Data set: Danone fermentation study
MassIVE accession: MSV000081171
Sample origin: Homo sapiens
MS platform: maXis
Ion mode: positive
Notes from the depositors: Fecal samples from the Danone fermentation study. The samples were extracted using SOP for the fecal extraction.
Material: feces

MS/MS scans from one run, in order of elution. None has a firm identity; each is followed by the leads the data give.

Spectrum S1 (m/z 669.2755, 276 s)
669.273 ... 999 <C30H46NaO15+ precursor> | 609.248 ... 146 <C28H42NaO13+ (C2H4O2 lost)> | 337.105 ... 133 | 549.233 ... 128 | 227.144 ... 96 <C16H19O+> | 353.099 ... 96 | 169.100 ... 83 | 489.209 ... 43 <C24H34NaO9+ (C6H12O6 lost)> | 610.262 ... 38 | 429.193 ... 30 | 209.132 ... 27 <C16H17+> | 369.165 ... 22 <C20H26NaO5+> | 117.067 ... 21 | 338.110 ... 21 | 287.162 ... 19 <C16H24NaO3+> | 105.070 ... 18 <C8H9+> | 490.209 ... 18 | 185.131 ... 16 <C14H17+> | 550.240 ... 16 | 577.093 ... 16 | 353.187 ... 16 | 354.104 ... 16 | 353.058 ... 15 | 141.071 ... 15 | 142.075 ... 15 | 609.168 ... 15 | 309.139 ... 14 | 510.209 ... 13 | 611.260 ... 13 | 133.064 ... 13 <C9H9O+> | 158.109 ... 13 | 352.225 ... 13 | 551.214 ... 11 <C27H35O12+ (C3H11NaO3 lost)> | 154.077 ... 11 | 667.306 ... 11 | 331.215 ... 11
-> Ion formula probably C30H46NaO15+. This scan alone may not settle the call. Confidence 0.80.

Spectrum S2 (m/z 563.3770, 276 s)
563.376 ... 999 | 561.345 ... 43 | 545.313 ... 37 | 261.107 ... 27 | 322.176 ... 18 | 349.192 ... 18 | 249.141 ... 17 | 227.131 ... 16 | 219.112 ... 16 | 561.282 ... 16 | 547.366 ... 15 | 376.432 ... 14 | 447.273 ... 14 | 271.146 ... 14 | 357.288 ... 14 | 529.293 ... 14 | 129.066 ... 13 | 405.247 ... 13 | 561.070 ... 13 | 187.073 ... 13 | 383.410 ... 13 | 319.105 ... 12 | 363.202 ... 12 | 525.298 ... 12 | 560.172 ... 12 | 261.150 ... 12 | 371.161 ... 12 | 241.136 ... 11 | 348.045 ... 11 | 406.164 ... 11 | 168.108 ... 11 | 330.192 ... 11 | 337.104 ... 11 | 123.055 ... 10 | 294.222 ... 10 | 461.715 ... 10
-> The ion is C27H56NaO10+. This ion alone may not settle the call.

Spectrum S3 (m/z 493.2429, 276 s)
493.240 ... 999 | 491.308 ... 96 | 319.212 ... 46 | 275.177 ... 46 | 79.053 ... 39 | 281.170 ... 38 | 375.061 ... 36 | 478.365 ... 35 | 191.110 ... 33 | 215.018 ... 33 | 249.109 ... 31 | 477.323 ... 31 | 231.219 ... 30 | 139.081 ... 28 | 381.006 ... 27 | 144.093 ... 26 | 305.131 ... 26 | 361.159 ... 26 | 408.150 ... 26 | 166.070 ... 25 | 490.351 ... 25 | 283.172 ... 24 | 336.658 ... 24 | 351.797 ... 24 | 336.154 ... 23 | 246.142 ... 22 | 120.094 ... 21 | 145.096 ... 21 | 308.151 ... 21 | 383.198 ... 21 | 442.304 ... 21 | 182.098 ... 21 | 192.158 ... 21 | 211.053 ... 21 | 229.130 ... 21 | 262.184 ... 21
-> Ion formula probably C24H38NaO9+. This ion alone may not settle the call.

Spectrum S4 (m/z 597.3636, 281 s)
180.102 ... 999 <C10H14NO2+> | 305.188 ... 343 <C20H23N3+•> | 597.356 ... 255 | 181.105 ... 120 | 306.193 ... 109 | 349.199 ... 87 | 595.348 ... 63 | 595.315 ... 53 | 351.180 ... 46
-> Tentatively Stercobilinogen, CCC1C(=O)NC(Cc2[nH]c(Cc3[nH]c(CC4NC(=O)C(C)C4CC)c(C)c3CCC(=O)O)c(CCC(=O)O)c2C)C1C (C33H48N4O6, [M+H]+). Class: Tetrapyrroles and derivatives. Confidence 0.68.
Possible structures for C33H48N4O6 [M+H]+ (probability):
  Stercobilinogen, CCC1C(=O)NC(Cc2[nH]c(Cc3[nH]c(CC4NC(=O)C(C)C4CC)c(C)c3CCC(=O)O)c(CCC(=O)O)c2C)C1C (68%)
  something else (32%)

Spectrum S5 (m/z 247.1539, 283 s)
89.023 ... 999 <C3H5O3+ (C9H18O2 lost)> | 145.084 ... 250 | 173.074 ... 106 | 124.085 ... 101 | 105.038 ... 98 | 107.032 ... 98 | 131.035 ... 95 <C5H7O4+ (C7H16O lost)> | 192.035 ... 87 | 191.098 ... 79 | 225.906 ... 76 | 90.058 ... 73 | 224.119 ... 73 | 231.176 ... 73 | 146.084 ... 71 | 154.040 ... 71 | 182.934 ... 71 | 116.999 ... 63 | 202.998 ... 63 | 201.044 ... 60 | 161.994 ... 57 | 197.015 ... 57 | 167.108 ... 54 | 135.023 ... 52 | 106.036 ... 49 | 90.039 ... 46
-> Ion formula probably C12H23O5+. Confidence 0.83.
Possible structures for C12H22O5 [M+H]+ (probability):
  butyl 2-(2-butoxy-2-oxoethoxy)acetate, CCCCOC(=O)COCC(=O)OCCCC (20%)
  something else (80%)

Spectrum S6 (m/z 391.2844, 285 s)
373.274 ... 999 <C24H37O3+ (H2O lost)> | 355.264 ... 706 <C24H35O2+ (2 H2O lost)> | 327.266 ... 305 | 391.288 ... 256 <C24H39O4+ precursor> | 374.279 ... 245 | 309.258 ... 211 <C23H33+ (CH6O4 lost)> | 337.253 ... 190 <C24H33O+ (3 H2O lost)> | 356.268 ... 164 | 161.132 ... 105 <C12H17+> | 213.163 ... 105 <C16H21+ (C8H18O4 lost)> | 145.102 ... 85 <C11H13+> | 389.242 ... 83 | 215.183 ... 83 | 147.117 ... 71 <C11H15+> | 338.257 ... 63 | 259.170 ... 61 <C17H23O2+ (C7H16O2 lost)> | 135.116 ... 61 <C10H15+> | 199.143 ... 55 | 328.272 ... 52 | 216.185 ... 50 | 149.136 ... 48 | 133.101 ... 45 <C10H13+> | 173.133 ... 43 <C13H17+> | 95.085 ... 43 <C7H11+> | 159.115 ... 41
-> Tentatively 12-Ketolithocholic acid, CC(CCC(=O)O)C1CCC2C3CCC4CC(O)CCC4(C)C3CC(=O)C12C (C24H38O4, [M+H]+). Class: Steroids and steroid derivatives. Confidence 0.58.
Possible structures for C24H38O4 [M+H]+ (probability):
  12-Ketolithocholic acid, CC(CCC(=O)O)C1CCC2C3CCC4CC(O)CCC4(C)C3CC(=O)C12C (58%)
  CC(CCC(=O)O)C1CCC2C3CCC4CCCCC4(C)C3C(=O)C(O)C12C (7%)
  3beta-Hydroxy-11-oxo-5beta-cholan-24-oic Acid, CC(CCC(=O)O)C1CCC2C3CCC4CC(O)CCC4(C)C3C(=O)CC12C (4%)
  3a,7k-chenodeoxy-cholic-acid, CC(CCC(=O)O)C1CCC2C3C(=O)CC4CC(O)CCC4(C)C3CCC12C (4%)
  7beta-Hydroxy-12-oxo-5beta-cholan-24-oic Acid, CC(CCC(=O)O)C1CCC2C3C(O)CC4CCCCC4(C)C3CC(=O)C12C (4%)
  something else (23%)

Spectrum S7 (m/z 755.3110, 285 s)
755.310 ... 999 <C34H52NaO17+ precursor> | 635.269 ... 249 | 695.291 ... 218 | 365.139 ... 140 <C22H21O5+> | 575.251 ... 129 | 313.175 ... 123 | 696.299 ... 112 | 253.155 ... 100 <C16H22NaO+> | 129.072 ... 89 | 195.118 ... 76 <C15H15+> | 515.225 ... 68 <C26H36NaO9+> | 576.244 ... 60 <C26H40O14+•> | 366.140 ... 57 | 752.475 ... 55 | 181.098 ... 52 | 119.083 ... 50 | 752.513 ... 49 | 335.177 ... 45 | 751.503 ... 44 | 365.212 ... 43 <C24H29O3+> | 213.127 ... 41 <C15H17O+> | 353.166 ... 41 | 169.100 ... 40 | 697.302 ... 40 | 159.114 ... 39 | 413.264 ... 39 <C24H38NaO4+> | 636.271 ... 39 | 173.092 ... 38 | 399.102 ... 37 <C28H15O3+> | 453.265 ... 36 <C28H37O5+> | 167.090 ... 35 | 277.059 ... 35 | 409.256 ... 35 <C21H38NaO6+> | 593.235 ... 35 | 135.080 ... 34 <C9H11O+> | 263.145 ... 34
-> The ion is C34H52NaO17+. This scan alone may not settle the call. Confidence 0.91.

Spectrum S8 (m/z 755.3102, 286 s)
755.311 ... 999 <C34H52NaO17+ precursor> | 695.292 ... 191 | 635.265 ... 77 <C30H44NaO13+ (C4H8O4 lost)> | 696.301 ... 75 <C34H48O15+•> | 253.159 ... 71 <C18H21O+> | 145.101 ... 39 <C11H13+> | 575.252 ... 37 | 313.176 ... 34 <C18H26NaO3+> | 195.116 ... 34 <C15H15+> | 515.221 ... 33 | 455.198 ... 32 | 636.272 ... 27 <C30H45NaO13+•> | 753.531 ... 24 | 337.103 ... 23 <C18H18NaO5+> | 563.260 ... 23 | 373.208 ... 21 <C15H33O10+> | 253.120 ... 20 <C15H18NaO2+> | 753.307 ... 18 | 169.094 ... 17 | 157.100 ... 17 | 365.130 ... 17 | 445.219 ... 17 <C23H34NaO7+> | 395.188 ... 16 <C15H32NaO10+> | 469.235 ... 16 | 131.084 ... 16 | 575.185 ... 16 | 637.280 ... 15 <C30H46NaO13+ (C4H6O4 lost)> | 243.175 ... 15 <C17H23O+> | 243.129 ... 15 | 516.220 ... 15 | 309.165 ... 14 <C24H21+> | 161.097 ... 13 <C11H13O+> | 165.072 ... 13 | 236.185 ... 13 | 183.114 ... 12 | 297.220 ... 12
-> Ion formula probably C34H52NaO17+. Confidence 0.83.

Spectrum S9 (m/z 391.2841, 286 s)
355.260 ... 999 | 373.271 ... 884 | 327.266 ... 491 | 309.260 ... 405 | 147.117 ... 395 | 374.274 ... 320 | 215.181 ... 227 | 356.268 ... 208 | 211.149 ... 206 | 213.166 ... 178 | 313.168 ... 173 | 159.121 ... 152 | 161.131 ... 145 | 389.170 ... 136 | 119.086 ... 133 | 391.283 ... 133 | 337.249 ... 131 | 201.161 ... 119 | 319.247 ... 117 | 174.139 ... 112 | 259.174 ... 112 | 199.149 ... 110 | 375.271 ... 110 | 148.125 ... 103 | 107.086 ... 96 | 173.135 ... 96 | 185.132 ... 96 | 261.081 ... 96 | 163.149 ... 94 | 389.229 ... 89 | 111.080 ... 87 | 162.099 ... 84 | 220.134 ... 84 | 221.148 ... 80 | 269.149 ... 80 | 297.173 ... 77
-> The ion is C24H39O4+. This scan alone may not settle the call.

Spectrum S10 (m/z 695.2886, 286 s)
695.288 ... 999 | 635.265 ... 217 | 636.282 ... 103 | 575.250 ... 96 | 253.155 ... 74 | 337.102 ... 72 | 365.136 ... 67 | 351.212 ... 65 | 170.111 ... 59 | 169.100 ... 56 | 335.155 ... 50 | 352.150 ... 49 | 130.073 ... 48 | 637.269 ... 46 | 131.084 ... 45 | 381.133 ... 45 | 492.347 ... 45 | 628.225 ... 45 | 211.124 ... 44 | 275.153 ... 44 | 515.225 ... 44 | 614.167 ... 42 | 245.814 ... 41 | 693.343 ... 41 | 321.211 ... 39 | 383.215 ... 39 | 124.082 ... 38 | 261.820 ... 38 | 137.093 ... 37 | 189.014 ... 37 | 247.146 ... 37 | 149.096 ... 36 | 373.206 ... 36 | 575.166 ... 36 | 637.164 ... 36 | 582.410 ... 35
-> Ion formula probably C32H48NaO15+. This scan alone may not settle the call.

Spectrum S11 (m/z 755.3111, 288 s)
755.310 ... 999 <C34H52NaO17+ precursor> | 695.288 ... 149 <C32H48NaO15+ (C2H4O2 lost)> | 635.260 ... 65 | 696.292 ... 54 | 636.266 ... 46 <C28H44O16+•> | 253.155 ... 41 <C16H22NaO+> | 195.116 ... 39 <C15H15+> | 395.179 ... 33 | 155.087 ... 24 | 313.186 ... 23 <C13H29O8+> | 455.206 ... 23 <C24H32NaO7+> | 697.306 ... 21 | 515.230 ... 20 <C19H40NaO14+> | 169.102 ... 19 <C13H13+> | 196.121 ... 19 | 575.253 ... 19 | 197.125 ... 15 | 337.107 ... 15 <C20H17O5+> | 576.244 ... 15 | 223.134 ... 14 | 335.171 ... 14 <C15H27O8+> | 83.048 ... 14 | 131.078 ... 14 | 191.107 ... 13 <C12H15O2+> | 698.302 ... 12 | 119.086 ... 12 <C9H11+> | 125.093 ... 12 <C6H14NaO+> | 695.197 ... 12 | 753.391 ... 12 | 373.198 ... 11 <C20H30NaO5+> | 696.241 ... 11 | 445.243 ... 11 | 143.084 ... 11 | 156.087 ... 11 | 197.096 ... 10 <C14H13O+> | 719.695 ... 10
-> Ion formula probably C34H52NaO17+. This scan alone may not settle the call. Confidence 0.88.

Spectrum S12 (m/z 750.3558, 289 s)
695.282 ... 999 | 253.160 ... 896 <C18H21O+> | 195.117 ... 538 <C15H15+> | 613.290 ... 415 <C33H43NO10+•> | 313.176 ... 385 | 575.250 ... 345 | 614.289 ... 325 | 515.222 ... 289 | 673.303 ... 266 <C32H49O15+ (C2H7NO2 lost)> | 635.287 ... 229 <C29H47O15+ (C5H9NO2 lost)> | 750.365 ... 202 | 615.293 ... 196 | 178.082 ... 193 | 169.101 ... 173 <C13H13+> | 710.261 ... 169 | 95.050 ... 166 <C6H7O+> | 309.166 ... 166 | 179.078 ... 149 | 696.277 ... 149 | 409.259 ... 146 <C23H37O6+> | 374.233 ... 143 <C22H32NO4+> | 271.170 ... 139 <C18H23O2+> | 636.273 ... 139 | 225.169 ... 136 | 293.139 ... 133 <C16H21O5+> | 433.232 ... 123 <C20H35NO9+•> | 129.073 ... 120 | 165.067 ... 120 | 321.206 ... 120 <C19H29O4+> | 748.383 ... 116 | 131.095 ... 113 | 228.154 ... 113 | 119.084 ... 110 | 446.241 ... 110 | 553.290 ... 110 <C28H43NO10+•> | 657.274 ... 110 <C31H45O15+ (C3H11NO2 lost)>
-> Ion formula probably C34H56NO17+. This ion alone may not settle the call. Confidence 0.78.

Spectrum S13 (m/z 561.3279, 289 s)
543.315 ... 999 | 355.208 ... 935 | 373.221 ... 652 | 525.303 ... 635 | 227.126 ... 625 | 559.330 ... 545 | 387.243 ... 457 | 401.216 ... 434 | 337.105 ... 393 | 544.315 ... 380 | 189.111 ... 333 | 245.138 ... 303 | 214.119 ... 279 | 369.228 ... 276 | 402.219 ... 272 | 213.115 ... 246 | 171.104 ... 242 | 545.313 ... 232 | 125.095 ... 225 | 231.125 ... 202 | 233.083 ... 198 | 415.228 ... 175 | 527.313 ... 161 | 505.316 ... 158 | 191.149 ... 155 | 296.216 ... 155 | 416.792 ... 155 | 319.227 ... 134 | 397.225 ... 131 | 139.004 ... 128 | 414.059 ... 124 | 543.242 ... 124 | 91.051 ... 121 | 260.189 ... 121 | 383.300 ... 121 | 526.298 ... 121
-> Ion formula probably C28H49O11+. This scan alone may not settle the call.

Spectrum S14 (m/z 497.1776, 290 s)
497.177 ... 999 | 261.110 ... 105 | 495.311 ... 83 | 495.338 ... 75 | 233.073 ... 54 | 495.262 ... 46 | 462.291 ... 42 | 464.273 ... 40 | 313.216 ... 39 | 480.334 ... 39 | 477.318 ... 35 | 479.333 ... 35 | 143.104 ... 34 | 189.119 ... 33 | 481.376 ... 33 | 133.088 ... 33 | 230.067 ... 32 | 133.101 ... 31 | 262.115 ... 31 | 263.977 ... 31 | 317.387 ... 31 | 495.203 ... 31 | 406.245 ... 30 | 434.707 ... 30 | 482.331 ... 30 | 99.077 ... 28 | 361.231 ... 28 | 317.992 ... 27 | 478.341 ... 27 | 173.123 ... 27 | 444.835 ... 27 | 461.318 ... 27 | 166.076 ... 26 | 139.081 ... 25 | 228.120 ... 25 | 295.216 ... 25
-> Ion formula probably C25H30NaO9+.

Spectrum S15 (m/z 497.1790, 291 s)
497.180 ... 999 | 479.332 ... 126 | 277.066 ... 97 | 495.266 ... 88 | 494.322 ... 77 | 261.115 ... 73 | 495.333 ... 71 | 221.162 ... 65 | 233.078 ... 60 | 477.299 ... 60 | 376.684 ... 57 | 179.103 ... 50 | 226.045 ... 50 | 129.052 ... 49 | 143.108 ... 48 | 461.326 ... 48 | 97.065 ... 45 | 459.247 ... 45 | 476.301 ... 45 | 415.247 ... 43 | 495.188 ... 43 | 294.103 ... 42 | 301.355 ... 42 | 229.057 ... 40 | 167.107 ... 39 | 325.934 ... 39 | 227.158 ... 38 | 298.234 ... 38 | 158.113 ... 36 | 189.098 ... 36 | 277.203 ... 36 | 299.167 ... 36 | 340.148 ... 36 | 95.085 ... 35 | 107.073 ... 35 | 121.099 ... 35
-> Ion formula probably C25H30NaO9+. This scan alone may not settle the call.

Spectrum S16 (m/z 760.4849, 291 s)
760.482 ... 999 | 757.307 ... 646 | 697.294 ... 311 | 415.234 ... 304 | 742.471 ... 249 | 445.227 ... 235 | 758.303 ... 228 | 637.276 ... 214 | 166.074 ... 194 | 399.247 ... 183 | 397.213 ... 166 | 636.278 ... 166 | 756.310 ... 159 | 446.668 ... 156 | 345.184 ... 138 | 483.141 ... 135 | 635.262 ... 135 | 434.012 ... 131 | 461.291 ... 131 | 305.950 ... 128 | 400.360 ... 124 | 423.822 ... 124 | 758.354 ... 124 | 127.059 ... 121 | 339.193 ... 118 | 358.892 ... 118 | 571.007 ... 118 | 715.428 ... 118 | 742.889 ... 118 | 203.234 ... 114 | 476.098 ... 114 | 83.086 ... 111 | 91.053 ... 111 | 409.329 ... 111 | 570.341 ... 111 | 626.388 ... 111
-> Losses from the precursor: C2H7N to 715.428. Fragments with one fitting formula: 83.086 C6H11+.
